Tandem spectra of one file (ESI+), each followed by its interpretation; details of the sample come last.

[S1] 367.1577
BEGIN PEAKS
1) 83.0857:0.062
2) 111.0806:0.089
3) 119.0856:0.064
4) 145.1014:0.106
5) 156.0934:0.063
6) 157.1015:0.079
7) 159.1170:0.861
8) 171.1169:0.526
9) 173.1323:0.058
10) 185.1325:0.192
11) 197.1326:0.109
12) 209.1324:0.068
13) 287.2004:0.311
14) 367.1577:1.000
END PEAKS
Ranked ion formulas (unconfirmed): C19H27O5S+ (score 0.61, explains 94%). Under C19H27O5S+: peaks explained: 287.2004 C19H27O2+, 209.1324 C16H17+, 197.1326 C15H17+, 185.1325 C14H17+, 173.1323 C13H17+, 171.1169 C13H15+, 159.1170 C12H15+, 157.1015 C12H13+, 145.1014 C11H13+, 119.0856 C9H11+, 111.0806 C7H11O+, 83.0857 C6H11+. Neutral losses: SO3 to 287.2004. Retention time: 1121 s.

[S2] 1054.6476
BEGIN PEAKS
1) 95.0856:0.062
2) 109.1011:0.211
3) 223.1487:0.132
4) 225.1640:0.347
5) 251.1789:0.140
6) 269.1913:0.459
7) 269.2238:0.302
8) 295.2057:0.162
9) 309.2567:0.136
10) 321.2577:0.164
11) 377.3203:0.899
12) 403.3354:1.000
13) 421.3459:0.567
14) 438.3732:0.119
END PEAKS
Small ions: 109.1011 C8H13+, 95.0856 C7H11+. Retention time: 1124 s.

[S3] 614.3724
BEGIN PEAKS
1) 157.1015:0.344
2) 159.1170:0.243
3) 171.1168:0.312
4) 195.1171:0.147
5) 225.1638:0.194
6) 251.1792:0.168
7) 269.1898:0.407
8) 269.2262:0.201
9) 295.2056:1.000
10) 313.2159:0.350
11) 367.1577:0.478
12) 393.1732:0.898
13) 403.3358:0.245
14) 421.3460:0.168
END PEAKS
Small ions: 171.1168 C13H15+, 159.1170 C12H15+, 157.1015 C12H13+. Retention time: 1127 s.

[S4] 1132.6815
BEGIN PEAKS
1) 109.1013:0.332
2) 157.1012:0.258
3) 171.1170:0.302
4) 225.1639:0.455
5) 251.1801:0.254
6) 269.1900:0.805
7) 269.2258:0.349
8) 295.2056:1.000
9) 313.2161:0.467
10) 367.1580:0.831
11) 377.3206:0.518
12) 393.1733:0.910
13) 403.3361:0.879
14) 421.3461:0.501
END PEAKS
Small ions: 171.1170 C13H15+, 157.1012 C12H13+, 109.1013 C8H13+. Retention time: 1121 s.

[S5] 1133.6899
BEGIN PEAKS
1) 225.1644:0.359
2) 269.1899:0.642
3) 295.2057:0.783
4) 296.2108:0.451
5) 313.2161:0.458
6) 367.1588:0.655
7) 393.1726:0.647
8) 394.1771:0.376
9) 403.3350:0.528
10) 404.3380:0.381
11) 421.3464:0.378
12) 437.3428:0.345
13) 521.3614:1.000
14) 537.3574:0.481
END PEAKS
Unknown. Retention time: 1134 s.

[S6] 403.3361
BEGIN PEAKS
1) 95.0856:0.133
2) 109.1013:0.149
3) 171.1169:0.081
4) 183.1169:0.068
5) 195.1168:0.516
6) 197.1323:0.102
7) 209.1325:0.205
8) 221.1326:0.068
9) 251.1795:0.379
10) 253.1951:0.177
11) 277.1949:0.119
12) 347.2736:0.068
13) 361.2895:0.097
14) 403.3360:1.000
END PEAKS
Best ion formula, uncertain: C30H43+. Confidence 0.54. Retention time: 1126 s.
Peak assignments: 403.3360 C30H43+ (precursor); 361.2895 C27H37+ (loss of C3H6); 347.2736 C26H35+ (loss of C4H8); 277.1949 C21H25+; 253.1951 C19H25+; 251.1795 C19H23+; 221.1326 C17H17+; 209.1325 C16H17+; 197.1323 C15H17+; 195.1168 C15H15+; 183.1169 C14H15+; 171.1169 C13H15+; 109.1013 C8H13+; 95.0856 C7H11+

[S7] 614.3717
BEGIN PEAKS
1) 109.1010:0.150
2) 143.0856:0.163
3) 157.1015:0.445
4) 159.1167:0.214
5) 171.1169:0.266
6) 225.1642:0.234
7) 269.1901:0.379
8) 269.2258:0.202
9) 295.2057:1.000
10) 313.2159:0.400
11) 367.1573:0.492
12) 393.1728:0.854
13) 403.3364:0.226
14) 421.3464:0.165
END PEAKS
Small ions: 171.1169 C13H15+, 159.1167 C12H15+, 157.1015 C12H13+, 143.0856 C11H11+, 109.1010 C8H13+. Retention time: 1135 s.

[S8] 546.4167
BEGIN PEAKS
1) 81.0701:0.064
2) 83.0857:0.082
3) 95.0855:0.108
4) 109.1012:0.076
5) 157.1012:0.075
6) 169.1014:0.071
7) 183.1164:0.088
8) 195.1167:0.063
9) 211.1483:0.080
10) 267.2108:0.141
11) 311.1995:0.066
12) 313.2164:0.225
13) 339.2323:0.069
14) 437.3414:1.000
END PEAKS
Small ions: 169.1014 C13H13+, 157.1012 C12H13+, 109.1012 C8H13+, 95.0855 C7H11+, 83.0857 C6H11+, 81.0701 C6H9+. Retention time: 1132 s.

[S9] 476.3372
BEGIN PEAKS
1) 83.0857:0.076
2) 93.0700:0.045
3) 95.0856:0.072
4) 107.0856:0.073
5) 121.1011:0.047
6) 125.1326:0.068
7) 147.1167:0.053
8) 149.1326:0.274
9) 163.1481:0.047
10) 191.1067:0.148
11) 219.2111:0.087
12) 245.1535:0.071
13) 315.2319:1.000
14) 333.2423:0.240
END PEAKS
Best ion formula, uncertain: C28H46NO5+. Class: Prenol lipids. Confidence 0.89. Retention time: 1122 s.
Peak assignments: 333.2423 C21H33O3+; 315.2319 C21H31O2+; 245.1535 C16H21O2+; 219.2111 C16H27+; 191.1067 C12H15O2+; 163.1481 C12H19+; 149.1326 C11H17+; 147.1167 C11H15+; 125.1326 C9H17+; 121.1011 C9H13+; 107.0856 C8H11+; 95.0856 C7H11+; 93.0700 C7H9+; 83.0857 C6H11+

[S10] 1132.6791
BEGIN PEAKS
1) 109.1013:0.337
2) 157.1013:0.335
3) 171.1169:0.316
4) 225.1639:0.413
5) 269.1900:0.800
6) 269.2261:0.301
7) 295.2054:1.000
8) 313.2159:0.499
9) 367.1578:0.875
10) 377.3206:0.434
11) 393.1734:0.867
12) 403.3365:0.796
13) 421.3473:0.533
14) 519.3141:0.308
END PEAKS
Small ions: 171.1169 C13H15+, 157.1013 C12H13+, 109.1013 C8H13+. Retention time: 1122 s.

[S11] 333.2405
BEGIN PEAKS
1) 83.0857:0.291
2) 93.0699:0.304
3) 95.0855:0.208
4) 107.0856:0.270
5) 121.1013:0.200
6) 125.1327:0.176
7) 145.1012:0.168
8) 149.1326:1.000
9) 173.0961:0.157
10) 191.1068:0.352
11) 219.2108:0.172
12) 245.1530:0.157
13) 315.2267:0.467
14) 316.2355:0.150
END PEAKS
Small ions: 149.1326 C11H17+, 145.1012 C11H13+, 125.1327 C9H17+, 121.1013 C9H13+, 107.0856 C8H11+, 95.0855 C7H11+, 93.0699 C7H9+, 83.0857 C6H11+. Retention time: 1129 s.

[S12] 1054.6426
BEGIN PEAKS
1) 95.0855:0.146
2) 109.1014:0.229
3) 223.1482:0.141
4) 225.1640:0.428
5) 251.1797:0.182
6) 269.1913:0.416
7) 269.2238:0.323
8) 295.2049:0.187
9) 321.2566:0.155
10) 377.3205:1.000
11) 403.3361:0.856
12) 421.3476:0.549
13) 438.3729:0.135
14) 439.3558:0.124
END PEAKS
Small ions: 109.1014 C8H13+, 95.0855 C7H11+. Retention time: 1123 s.

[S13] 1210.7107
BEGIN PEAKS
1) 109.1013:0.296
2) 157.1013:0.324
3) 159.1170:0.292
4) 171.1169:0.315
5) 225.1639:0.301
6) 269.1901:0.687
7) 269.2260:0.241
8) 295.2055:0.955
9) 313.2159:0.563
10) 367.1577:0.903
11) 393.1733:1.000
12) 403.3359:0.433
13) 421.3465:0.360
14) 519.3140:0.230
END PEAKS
Small ions: 171.1169 C13H15+, 159.1170 C12H15+, 157.1013 C12H13+, 109.1013 C8H13+. Retention time: 1120 s.

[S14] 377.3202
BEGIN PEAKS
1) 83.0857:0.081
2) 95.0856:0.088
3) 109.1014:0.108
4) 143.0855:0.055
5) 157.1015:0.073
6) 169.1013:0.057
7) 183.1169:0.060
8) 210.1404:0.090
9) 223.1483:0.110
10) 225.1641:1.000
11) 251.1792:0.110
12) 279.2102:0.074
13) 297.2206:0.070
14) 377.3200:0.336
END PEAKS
Likely formula C28H44O2 ([M+H-2H2O]+, ion C28H41+). Confidence 0.72. Retention time: 1128 s.
Peak assignments: 377.3200 C28H41+ (precursor); 279.2102 C21H27+ (loss of C7H14); 251.1792 C19H23+; 225.1641 C17H21+; 223.1483 C17H19+; 183.1169 C14H15+; 169.1013 C13H13+; 157.1015 C12H13+; 143.0855 C11H11+; 109.1014 C8H13+; 95.0856 C7H11+; 83.0857 C6H11+

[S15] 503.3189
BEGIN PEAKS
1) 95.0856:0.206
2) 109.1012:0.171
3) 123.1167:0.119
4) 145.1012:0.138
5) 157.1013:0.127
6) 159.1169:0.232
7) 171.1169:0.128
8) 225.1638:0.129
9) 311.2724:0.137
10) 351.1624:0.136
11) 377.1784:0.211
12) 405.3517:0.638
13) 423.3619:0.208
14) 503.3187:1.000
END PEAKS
Ranked ion formulas (unconfirmed): C30H47O4S+ (score 0.43, explains 100%). Neutral losses: SO3 to 423.3619. Small ions: 171.1169 C13H15+, 159.1169 C12H15+, 157.1013 C12H13+, 145.1012 C11H13+, 123.1167 C9H15+, 109.1012 C8H13+, 95.0856 C7H11+. Retention time: 1125 s.

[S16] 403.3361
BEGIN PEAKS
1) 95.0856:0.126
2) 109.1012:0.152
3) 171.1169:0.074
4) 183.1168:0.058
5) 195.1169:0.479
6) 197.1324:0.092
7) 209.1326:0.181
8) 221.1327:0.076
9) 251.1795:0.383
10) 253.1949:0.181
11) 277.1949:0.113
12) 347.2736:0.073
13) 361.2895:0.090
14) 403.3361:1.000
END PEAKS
Best ion formula, uncertain: C30H43+. Confidence 0.54. Retention time: 1120 s.
Peak assignments: 403.3361 C30H43+ (precursor); 361.2895 C27H37+ (loss of C3H6); 347.2736 C26H35+ (loss of C4H8); 277.1949 C21H25+; 253.1949 C19H25+; 251.1795 C19H23+; 221.1327 C17H17+; 209.1326 C16H17+; 197.1324 C15H17+; 195.1169 C15H15+; 183.1168 C14H15+; 171.1169 C13H15+; 109.1012 C8H13+; 95.0856 C7H11+

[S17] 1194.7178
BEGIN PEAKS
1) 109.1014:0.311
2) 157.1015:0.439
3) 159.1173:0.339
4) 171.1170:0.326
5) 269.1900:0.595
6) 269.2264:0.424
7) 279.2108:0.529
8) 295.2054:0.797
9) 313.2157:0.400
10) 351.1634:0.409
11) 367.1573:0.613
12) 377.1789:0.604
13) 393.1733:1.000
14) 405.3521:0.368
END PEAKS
Small ions: 171.1170 C13H15+, 159.1173 C12H15+, 157.1015 C12H13+, 109.1014 C8H13+. Retention time: 1118 s.

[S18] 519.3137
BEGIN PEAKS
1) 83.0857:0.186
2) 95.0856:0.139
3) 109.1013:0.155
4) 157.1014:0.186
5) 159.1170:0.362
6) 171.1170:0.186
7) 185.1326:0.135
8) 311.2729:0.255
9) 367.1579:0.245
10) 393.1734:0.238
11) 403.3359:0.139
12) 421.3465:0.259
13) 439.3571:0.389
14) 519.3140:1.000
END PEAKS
Ranked ion formulas (unconfirmed): C30H47O5S+ (score 0.78, explains 95%). Under C30H47O5S+: main product ions: 439.3571 C30H47O2+, 421.3465 C30H45O+, 393.1734 C21H29O5S+, 367.1579 C19H27O5S+, 311.2729 C23H35+, 185.1326 C14H17+, 171.1170 C13H15+, 159.1170 C12H15+, 157.1014 C12H13+, 109.1013 C8H13+, 95.0856 C7H11+, 83.0857 C6H11+. Neutral losses: SO3 to 439.3571. Retention time: 1133 s.

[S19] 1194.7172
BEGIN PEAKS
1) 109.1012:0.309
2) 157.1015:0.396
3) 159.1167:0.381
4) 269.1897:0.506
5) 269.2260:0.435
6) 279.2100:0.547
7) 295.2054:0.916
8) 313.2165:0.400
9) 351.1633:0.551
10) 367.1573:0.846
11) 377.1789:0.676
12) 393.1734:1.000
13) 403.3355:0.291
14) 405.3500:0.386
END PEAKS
Small ions: 159.1167 C12H15+, 157.1015 C12H13+, 109.1012 C8H13+. Retention time: 1127 s.

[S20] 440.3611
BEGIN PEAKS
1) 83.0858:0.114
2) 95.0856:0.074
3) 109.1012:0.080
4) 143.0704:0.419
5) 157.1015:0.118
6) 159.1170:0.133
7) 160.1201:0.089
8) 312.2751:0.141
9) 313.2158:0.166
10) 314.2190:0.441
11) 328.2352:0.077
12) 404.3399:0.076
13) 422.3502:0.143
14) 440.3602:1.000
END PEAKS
Best ion formula, uncertain: C30H47O2+. The selected precursor is its M+1 isotope peak. Retention time: 1127 s.

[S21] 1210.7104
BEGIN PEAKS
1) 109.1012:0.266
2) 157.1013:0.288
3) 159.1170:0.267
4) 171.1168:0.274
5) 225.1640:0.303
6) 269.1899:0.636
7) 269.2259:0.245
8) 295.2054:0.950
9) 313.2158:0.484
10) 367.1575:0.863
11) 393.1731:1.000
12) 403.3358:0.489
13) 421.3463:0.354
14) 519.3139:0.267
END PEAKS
Small ions: 171.1168 C13H15+, 159.1170 C12H15+, 157.1013 C12H13+, 109.1012 C8H13+. Retention time: 1126 s.

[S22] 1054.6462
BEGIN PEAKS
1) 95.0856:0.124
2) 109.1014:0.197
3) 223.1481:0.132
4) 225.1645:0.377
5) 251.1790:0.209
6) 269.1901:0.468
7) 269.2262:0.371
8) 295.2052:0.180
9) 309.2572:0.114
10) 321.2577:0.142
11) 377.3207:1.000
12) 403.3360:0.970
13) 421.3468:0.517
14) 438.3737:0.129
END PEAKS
Small ions: 109.1014 C8H13+, 95.0856 C7H11+. Retention time: 1118 s.

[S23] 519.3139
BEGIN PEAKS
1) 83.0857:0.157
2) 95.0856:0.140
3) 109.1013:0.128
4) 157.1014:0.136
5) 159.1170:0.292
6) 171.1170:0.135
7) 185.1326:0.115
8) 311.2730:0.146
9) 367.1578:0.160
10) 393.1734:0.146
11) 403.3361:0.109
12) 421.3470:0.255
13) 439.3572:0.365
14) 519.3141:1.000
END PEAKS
Ranked ion formulas (unconfirmed): C30H47O5S+ (score 0.81, explains 96%). Under C30H47O5S+: fragment formulas: 439.3572 C30H47O2+, 421.3470 C30H45O+, 393.1734 C21H29O5S+, 367.1578 C19H27O5S+, 311.2730 C23H35+, 185.1326 C14H17+, 171.1170 C13H15+, 159.1170 C12H15+, 157.1014 C12H13+, 109.1013 C8H13+, 95.0856 C7H11+, 83.0857 C6H11+. Neutral losses: SO3 to 439.3572. Retention time: 1120 s.

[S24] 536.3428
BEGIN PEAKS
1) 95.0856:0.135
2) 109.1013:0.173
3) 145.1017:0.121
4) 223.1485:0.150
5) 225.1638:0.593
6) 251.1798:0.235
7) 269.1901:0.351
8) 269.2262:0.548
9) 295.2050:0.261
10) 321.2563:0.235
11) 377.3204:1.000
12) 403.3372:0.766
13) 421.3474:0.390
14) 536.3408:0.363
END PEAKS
Small ions: 145.1017 C11H13+, 109.1013 C8H13+, 95.0856 C7H11+. Retention time: 1129 s.

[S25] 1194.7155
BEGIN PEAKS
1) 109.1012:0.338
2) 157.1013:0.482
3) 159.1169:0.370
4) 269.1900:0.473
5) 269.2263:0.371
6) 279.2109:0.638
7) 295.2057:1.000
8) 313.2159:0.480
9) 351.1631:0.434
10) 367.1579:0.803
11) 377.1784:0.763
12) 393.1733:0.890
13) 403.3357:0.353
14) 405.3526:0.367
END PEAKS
Small ions: 159.1169 C12H15+, 157.1013 C12H13+, 109.1012 C8H13+. Retention time: 1122 s.

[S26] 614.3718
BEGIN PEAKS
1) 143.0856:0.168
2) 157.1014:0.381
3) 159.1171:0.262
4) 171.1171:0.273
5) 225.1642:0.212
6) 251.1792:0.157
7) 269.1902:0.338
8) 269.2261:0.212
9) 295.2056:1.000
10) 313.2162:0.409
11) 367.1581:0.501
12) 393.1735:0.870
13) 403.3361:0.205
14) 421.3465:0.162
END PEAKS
Small ions: 171.1171 C13H15+, 159.1171 C12H15+, 157.1014 C12H13+, 143.0856 C11H11+. Retention time: 1121 s.

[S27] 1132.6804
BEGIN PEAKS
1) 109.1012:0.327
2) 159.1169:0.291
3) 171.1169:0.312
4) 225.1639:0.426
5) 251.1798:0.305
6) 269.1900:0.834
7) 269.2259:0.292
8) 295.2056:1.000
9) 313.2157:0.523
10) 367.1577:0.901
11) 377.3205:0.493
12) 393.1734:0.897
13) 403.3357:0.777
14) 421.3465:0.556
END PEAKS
Small ions: 171.1169 C13H15+, 159.1169 C12H15+, 109.1012 C8H13+. Retention time: 1128 s.

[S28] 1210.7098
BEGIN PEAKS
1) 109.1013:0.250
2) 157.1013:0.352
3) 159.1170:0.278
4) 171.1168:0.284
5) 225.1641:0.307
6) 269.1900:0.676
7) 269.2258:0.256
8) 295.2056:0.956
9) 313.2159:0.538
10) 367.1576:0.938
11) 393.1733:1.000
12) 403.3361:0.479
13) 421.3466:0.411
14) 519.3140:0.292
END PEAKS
Small ions: 171.1168 C13H15+, 159.1170 C12H15+, 157.1013 C12H13+, 109.1013 C8H13+. Retention time: 1132 s.

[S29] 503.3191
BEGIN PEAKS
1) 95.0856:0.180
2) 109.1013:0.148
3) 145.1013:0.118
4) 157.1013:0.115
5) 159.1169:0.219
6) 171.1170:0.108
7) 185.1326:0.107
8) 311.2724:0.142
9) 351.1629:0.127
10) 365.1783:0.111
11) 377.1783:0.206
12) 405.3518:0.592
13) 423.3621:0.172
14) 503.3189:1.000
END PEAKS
Ranked ion formulas (unconfirmed): C30H47O4S+ (score 0.48, explains 100%). Neutral losses: SO3 to 423.3621. Small ions: 171.1170 C13H15+, 159.1169 C12H15+, 157.1013 C12H13+, 145.1013 C11H13+, 109.1013 C8H13+, 95.0856 C7H11+. Retention time: 1119 s.

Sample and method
Source: Fusarium culmorum
Instrument: Q-Exactive
Preparation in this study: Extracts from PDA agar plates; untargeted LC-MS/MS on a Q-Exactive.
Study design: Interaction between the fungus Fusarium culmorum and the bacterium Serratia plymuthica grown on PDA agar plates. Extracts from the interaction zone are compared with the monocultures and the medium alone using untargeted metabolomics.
Treatment: monoculture
Medium: PDA agar
Title: Fusarium - Serratia Interaction
Repository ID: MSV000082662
